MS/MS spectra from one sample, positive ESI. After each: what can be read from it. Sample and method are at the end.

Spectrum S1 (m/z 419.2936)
81.0698 606 (C6H9+), 83.0853 439 (C6H11+), 91.0541 114 (C7H7+), 93.0698 251 (C7H9+), 95.0852 655 (C7H11+), 97.1010 143 (C7H13+), 105.0697 374 (C8H9+), 107.0494 97 (C7H7O+), 107.0851 392 (C8H11+), 109.0646 277 (C7H9O+), 109.1010 499 (C8H13+), 119.0854 680 (C9H11+), 121.1011 306 (C9H13+), 123.0803 117 (C8H11O+), 123.1166 249 (C9H15+), 133.1010 327 (C10H13+), 135.1167 272 (C10H15+), 145.1012 112 (C11H13+), 147.1164 118 (C11H15+), 157.1008 100 (C12H13+), 159.1170 121 (C12H15+), 161.0958 542 (C11H13O+), 162.0989 316, 169.1016 98 (C13H13+), 175.1471 132 (C13H19+), 177.0905 255 (C11H13O2+), 178.0934 121, 207.1167 117 (C16H15+), 209.1323 256 (C16H17+), 221.1329 126 (C17H17+), 249.1849 242 (C16H25O2+), 250.1880 344, 263.1422 143 (C19H19O+), 312.2039 249, 401.2827 748 (C29H37O+), 419.2937 1000 (precursor)
-> Tentative composition C29H39O2+. A better scan would help confirm this. (p = 0.90). RT 684 s.

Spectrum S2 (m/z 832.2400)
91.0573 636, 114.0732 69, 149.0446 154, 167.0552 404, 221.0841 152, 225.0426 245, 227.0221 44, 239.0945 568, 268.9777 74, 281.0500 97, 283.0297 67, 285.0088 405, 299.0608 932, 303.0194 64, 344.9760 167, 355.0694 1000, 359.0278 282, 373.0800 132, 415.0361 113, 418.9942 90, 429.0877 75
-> Reads as siloxane background ion. (p = 0.95). RT 685 s.

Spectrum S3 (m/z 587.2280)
107.0855 10 (C8H11+), 111.0801 10 (C7H11O+), 129.0694 19 (C10H9+), 157.0648 9 (C11H9O+), 193.1008 18 (C15H13+), 209.9857 19, 219.1173 22 (C17H15+), 235.9824 18, 237.1264 18 (C17H17O+), 237.9795 11, 265.1216 87 (C18H17O2+), 276.9044 48, 283.1309 18, 288.8687 17, 290.8836 10, 297.1478 30 (C19H21O3+), 298.0356 9, 300.0313 9, 316.8987 161, 352.9360 29, 455.2219 89, 456.2296 19, 481.2002 48, 482.2059 44 (C29H28N3O4+), 483.2160 113, 484.2273 63 (C34H30NO2+), 487.2134 41, 496.1887 38 (C34H26NO3+), 499.2134 23, 500.2186 22, 511.2119 195 (C33H27N4O2+), 513.1926 21, 527.2072 81 (C33H27N4O3+), 543.2370 74 (C34H31N4O3+), 555.0319 27, 587.2278 1000 (precursor)
-> Tentative composition C35H31N4O5+. (p = 0.74). RT 686 s.
Chance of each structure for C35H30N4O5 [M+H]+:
  C=CC1=C(C)c2cc3[nH]c(c(C=CC(=O)O)c3C)c3c4nc(cc5[nH]c(cc1n2)c(C)c5C=C)C(C)=C4C(=O)C3C(=O)OC, p=0.30
  none of these, p=0.70

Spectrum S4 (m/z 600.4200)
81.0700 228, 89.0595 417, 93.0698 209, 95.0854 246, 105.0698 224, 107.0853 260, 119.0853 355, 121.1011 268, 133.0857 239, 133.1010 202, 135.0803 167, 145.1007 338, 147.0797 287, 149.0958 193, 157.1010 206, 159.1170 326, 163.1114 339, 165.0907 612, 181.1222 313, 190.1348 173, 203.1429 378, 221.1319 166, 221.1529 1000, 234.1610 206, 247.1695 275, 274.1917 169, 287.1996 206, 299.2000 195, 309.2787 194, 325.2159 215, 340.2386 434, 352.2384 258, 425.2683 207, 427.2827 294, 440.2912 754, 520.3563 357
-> Low-mass fragments fit 163.1114 C11H15O+, 159.1170 C12H15+, 157.1010 C12H13+, 149.0958 C10H13O+, 145.1007 C11H13+, 135.0803 C9H11O+, 133.1010 C10H13+, 133.0857 C6H13O3+, 121.1011 C9H13+, 119.0853 C9H11+, 107.0853 C8H11+, 105.0698 C8H9+, 95.0854 C7H11+, 93.0698 C7H9+, 89.0595 C4H9O2+, 81.0700 C6H9+. Possible markers: 133.0857 (polyethylene glycol unit), 89.0595 (polyethylene glycol unit). RT 686 s.

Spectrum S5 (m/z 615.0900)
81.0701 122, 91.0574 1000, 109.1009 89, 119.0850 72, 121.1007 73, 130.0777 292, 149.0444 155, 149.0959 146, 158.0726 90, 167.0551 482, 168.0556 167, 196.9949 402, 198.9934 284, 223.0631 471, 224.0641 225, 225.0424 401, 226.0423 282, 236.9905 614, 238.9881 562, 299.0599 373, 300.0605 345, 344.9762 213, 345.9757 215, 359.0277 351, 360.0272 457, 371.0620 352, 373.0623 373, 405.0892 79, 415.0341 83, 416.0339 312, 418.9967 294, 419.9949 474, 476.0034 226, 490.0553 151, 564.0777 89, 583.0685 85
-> Low-mass fragments fit 149.0959 C10H13O+, 121.1007 C9H13+, 119.0850 C9H11+, 109.1009 C8H13+, 81.0701 C6H9+. RT 688 s.

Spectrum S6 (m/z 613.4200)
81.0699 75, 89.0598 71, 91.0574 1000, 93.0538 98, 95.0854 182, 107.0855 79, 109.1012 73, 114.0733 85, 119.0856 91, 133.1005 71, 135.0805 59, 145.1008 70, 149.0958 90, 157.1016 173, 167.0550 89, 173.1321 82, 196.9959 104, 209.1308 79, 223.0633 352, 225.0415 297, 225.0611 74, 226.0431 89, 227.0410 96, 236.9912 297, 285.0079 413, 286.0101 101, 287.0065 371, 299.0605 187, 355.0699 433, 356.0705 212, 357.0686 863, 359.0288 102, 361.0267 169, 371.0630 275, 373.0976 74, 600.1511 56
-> Low-mass fragments fit 173.1321 C13H17+, 157.1016 C12H13+, 149.0958 C10H13O+, 145.1008 C11H13+, 135.0805 C9H11O+, 133.1005 C10H13+, 119.0856 C9H11+, 109.1012 C8H13+, 107.0855 C8H11+, 95.0854 C7H11+, 93.0538 C3H9O3+, 89.0598 C4H9O2+, 81.0699 C6H9+. RT 689 s.

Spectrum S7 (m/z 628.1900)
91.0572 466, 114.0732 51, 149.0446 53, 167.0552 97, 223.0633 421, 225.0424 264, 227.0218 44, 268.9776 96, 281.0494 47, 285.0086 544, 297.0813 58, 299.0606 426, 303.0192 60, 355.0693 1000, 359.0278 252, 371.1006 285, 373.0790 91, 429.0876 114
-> Reads as siloxane background ion. (p = 0.95). RT 690 s.

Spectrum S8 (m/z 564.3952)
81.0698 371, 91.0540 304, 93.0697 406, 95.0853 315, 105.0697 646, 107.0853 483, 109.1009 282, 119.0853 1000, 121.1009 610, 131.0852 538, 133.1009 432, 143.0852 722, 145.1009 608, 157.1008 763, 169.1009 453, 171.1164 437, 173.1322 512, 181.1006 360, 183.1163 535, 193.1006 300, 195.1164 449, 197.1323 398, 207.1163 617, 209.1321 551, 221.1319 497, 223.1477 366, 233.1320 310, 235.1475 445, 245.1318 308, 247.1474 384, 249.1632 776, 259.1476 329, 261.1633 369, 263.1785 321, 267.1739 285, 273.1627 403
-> Low-mass fragments fit 173.1322 C13H17+, 171.1164 C13H15+, 169.1009 C13H13+, 157.1008 C12H13+, 145.1009 C11H13+, 143.0852 C11H11+, 133.1009 C10H13+, 131.0852 C10H11+, 121.1009 C9H13+, 119.0853 C9H11+, 109.1009 C8H13+, 107.0853 C8H11+, 105.0697 C8H9+, 95.0853 C7H11+, 93.0697 C7H9+, 91.0540 C7H7+, 81.0698 C6H9+. Possible markers: 91.0540 (benzyl or tropylium). RT 691 s.

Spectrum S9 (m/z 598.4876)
83.0855 51 (C6H11+), 85.1012 189 (C6H13+), 89.0596 1000, 93.0699 45 (C7H9+), 97.1010 99 (C7H13+), 107.0854 43 (C8H11+), 109.1011 103 (C8H13+), 117.0909 41 (C6H13O2+), 119.0852 53 (C9H11+), 121.1008 52 (C9H13+), 133.0856 652, 157.1013 46 (C12H13+), 173.1320 49 (C13H17+), 177.1122 206, 255.2313 79 (C16H31O2+), 371.2280 92 (C16H35O9+), 581.4600 127 (C31H65O9+)
-> Tentatively CCCCCCCCCCCCCCCOCCOCCOCCOCCOCCOCCOCCOCCO or a related isomer (C31H64O9, [M+NH4]+). Class: Organooxygen compounds. (p = 0.51). RT 692 s.
Chance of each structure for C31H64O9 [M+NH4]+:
  CCCCCCCCCCCCCCCOCCOCCOCCOCCOCCOCCOCCOCCO, p=0.35
  none of these, p=0.65

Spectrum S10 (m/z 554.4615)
83.0856 64 (C6H11+), 85.1010 180 (C6H13+), 89.0596 1000, 91.0573 64, 95.0854 82 (C7H11+), 109.1010 65 (C8H13+), 121.1012 57 (C9H13+), 133.0857 583, 133.1008 105 (C10H13+), 177.1119 226, 255.2319 100 (C16H31O2+), 299.0611 69, 299.2939 58 (C19H39O2+), 327.2004 79 (C14H31O8+), 371.0628 66, 418.9950 154, 537.4368 122 (C29H61O8+)
-> Tentatively CCCCCCCCCCCCCCCOCCOCCOCCOCCOCCOCCOCCO or a related isomer (C29H60O8, [M+NH4]+). Class: Organooxygen compounds. (p = 0.51). RT 692 s.
Chance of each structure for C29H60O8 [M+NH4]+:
  CCCCCCCCCCCCCCCOCCOCCOCCOCCOCCOCCOCCO, p=0.42
  none of these, p=0.58

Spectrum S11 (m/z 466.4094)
85.1011 167 (C6H13+), 89.0596 1000, 97.1009 51 (C7H13+), 133.0856 584, 177.1119 109, 239.1484 242 (C10H23O6+), 299.2938 40, 449.3825 248 (C25H53O6+)
-> Tentatively CCCCCCCCCCCCCCCOCCOCCOCCOCCOCCO or a related isomer (C25H52O6, [M+NH4]+). Class: Organooxygen compounds. (p = 0.54). RT 693 s.
Chance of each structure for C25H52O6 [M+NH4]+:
  CCCCCCCCCCCCCCCOCCOCCOCCOCCOCCO, p=0.54
  none of these, p=0.46

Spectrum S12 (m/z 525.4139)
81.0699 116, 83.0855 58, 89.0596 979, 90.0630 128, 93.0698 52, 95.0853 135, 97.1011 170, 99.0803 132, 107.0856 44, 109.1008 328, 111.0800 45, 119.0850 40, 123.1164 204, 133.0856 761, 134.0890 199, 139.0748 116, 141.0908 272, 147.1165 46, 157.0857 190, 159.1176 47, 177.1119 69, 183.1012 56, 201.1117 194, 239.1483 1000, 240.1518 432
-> Low-mass fragments fit 157.0857 C8H13O3+, 141.0908 C8H13O2+, 123.1164 C9H15+, 109.1008 C8H13+, 99.0803 C6H11O+, 97.1011 C7H13+, 95.0853 C7H11+, 93.0698 C7H9+, 89.0596 C4H9O2+, 83.0855 C6H11+, 81.0699 C6H9+. Possible markers: 89.0596 (polyethylene glycol unit). RT 693 s.

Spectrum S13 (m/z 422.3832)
85.1011 149 (C6H13+), 89.0596 1000, 97.1011 41 (C7H13+), 107.0701 77 (C4H11O3+), 133.0857 418, 151.0962 64 (C6H15O4+), 177.1119 102, 195.1223 452 (C8H19O5+), 405.3568 307 (C23H49O5+)
-> Tentatively 2-[2-[2-(2-pentadecoxyethoxy)ethoxy]ethoxy]ethanol, CCCCCCCCCCCCCCCOCCOCCOCCOCCO or a related isomer (C23H48O5, [M+NH4]+). Class: Organooxygen compounds. (p = 0.52). RT 694 s.
Chance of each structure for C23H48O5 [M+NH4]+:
  2-[2-[2-(2-pentadecoxyethoxy)ethoxy]ethoxy]ethanol, CCCCCCCCCCCCCCCOCCOCCOCCOCCO, p=0.52
  none of these, p=0.48

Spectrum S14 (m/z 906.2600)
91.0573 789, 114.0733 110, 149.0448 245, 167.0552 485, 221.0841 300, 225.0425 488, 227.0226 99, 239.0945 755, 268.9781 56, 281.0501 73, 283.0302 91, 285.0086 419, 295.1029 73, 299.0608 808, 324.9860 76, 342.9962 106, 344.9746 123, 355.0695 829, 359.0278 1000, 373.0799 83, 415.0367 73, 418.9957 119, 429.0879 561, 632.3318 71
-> Reads as siloxane background ion. (p = 0.95). RT 694 s.

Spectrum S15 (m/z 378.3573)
85.1011 193 (C6H13+), 89.0596 1000, 107.0700 70 (C4H11O3+), 133.0857 261, 151.0963 803 (C6H15O4+), 361.3304 180 (C21H45O4+)
-> Tentatively 2-[2-(2-pentadecoxyethoxy)ethoxy]ethanol, CCCCCCCCCCCCCCCOCCOCCOCCO or a related isomer (C21H44O4, [M+NH4]+). Class: Organooxygen compounds. (p = 0.66). RT 695 s.
Chance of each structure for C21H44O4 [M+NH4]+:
  2-[2-(2-pentadecoxyethoxy)ethoxy]ethanol, CCCCCCCCCCCCCCCOCCOCCOCCO, p=0.66
  none of these, p=0.34

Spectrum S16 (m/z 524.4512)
89.0596 1000, 133.0856 721, 177.1120 98, 239.1484 971 (C10H23O6+)
-> Likely formula C28H58O7 ([M+NH4]+, ion C28H62NO7+). (p = 0.77). RT 695 s.
Chance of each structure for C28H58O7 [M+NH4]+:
  CCCCCCCCCCCCCCCCOCCOCCOCCOCCOCCOCCO, p=0.24
  CCCCCCCCCCCCCCCCC(O)COCCOCCOCCOCCOCCO (in silico), p=0.03
  none of these, p=0.73
